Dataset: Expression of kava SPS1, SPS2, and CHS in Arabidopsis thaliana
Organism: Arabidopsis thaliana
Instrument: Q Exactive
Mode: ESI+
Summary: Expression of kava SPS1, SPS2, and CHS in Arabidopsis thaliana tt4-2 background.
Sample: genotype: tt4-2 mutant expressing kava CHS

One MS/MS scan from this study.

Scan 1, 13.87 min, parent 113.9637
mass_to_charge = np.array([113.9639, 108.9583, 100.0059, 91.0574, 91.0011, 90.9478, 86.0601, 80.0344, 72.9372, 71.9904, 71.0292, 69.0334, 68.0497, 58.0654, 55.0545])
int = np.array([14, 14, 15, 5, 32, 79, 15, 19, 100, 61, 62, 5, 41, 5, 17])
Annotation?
Probably not a sample metabolite as such: iron adduct ion, FeC2H4NO+. A better scan would help confirm this. (p = 0.95)
